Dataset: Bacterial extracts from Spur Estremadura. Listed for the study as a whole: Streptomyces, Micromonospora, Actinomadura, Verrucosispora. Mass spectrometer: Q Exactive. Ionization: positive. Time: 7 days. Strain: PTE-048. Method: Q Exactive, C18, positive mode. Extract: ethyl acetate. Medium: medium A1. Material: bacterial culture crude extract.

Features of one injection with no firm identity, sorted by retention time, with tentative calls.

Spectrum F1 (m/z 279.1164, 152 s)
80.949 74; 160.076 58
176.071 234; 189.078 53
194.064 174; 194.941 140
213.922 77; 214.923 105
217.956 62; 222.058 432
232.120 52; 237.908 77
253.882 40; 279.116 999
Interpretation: Ranked ion formulas (unconfirmed): C14H19N2O2S+ (score 0.30, explains 37%).

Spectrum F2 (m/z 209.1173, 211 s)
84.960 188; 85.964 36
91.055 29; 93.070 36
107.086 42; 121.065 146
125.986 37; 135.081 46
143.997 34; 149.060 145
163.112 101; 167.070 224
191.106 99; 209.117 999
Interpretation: Likely formula C12H16O3 ([M+H]+, ion C12H17O3+). (p = 0.72).
Peak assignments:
  209.117 C12H17O3+ (precursor)
  191.106 C12H15O2+ (H2O lost)
  167.070 C9H11O3+ (C3H6 lost)
  163.112 C11H15O+ (CH2O2 lost)
  149.060 C9H9O2+ (C3H8O lost)
  135.081 C9H11O+ (C3H6O2 lost)
  121.065 C8H9O+ (C4H8O2 lost)
  107.086 C8H11+ (C4H6O3 lost)
  93.070 C7H9+ (C5H8O3 lost)
  91.055 C7H7+ (C5H10O3 lost)

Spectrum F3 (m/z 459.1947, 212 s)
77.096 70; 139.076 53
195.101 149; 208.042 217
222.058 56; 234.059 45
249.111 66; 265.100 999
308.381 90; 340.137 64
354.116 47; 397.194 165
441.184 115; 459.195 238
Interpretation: Precursor loses H2O to 441.184. Low-mass fragments fit 139.076 C8H11O2+.

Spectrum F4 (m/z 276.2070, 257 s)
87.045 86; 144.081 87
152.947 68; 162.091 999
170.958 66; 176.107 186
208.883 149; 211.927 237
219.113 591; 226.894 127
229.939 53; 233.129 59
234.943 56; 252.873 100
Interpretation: Low-mass fragments fit 162.091 C10H12NO+, 144.081 C10H10N+.

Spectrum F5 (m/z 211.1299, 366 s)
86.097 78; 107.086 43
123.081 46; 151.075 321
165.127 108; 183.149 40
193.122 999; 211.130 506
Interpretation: No confident match or formula.

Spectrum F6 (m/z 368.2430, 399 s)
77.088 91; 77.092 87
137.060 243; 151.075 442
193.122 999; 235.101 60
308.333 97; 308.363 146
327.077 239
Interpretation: Tentative composition C20H34NO5+. (p = 0.90).
Peak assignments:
  193.122 C12H17O2+ (C8H17NO3 lost)
  151.075 C9H11O2+
  137.060 C8H9O2+

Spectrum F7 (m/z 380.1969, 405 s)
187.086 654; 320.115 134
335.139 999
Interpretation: Likely formula C22H25N3O3 ([M+H]+, ion C22H26N3O3+).

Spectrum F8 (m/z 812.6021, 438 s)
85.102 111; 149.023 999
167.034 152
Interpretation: Low-mass fragments fit 149.023 C8H5O3+, 85.102 C6H13+. Often a marker: 149.023 (phthalate); isomers are possible.

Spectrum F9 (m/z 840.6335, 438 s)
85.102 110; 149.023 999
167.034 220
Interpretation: Low-mass fragments fit 149.023 C8H5O3+, 85.102 C6H13+. Often a marker: 149.023 (phthalate); isomers are possible.
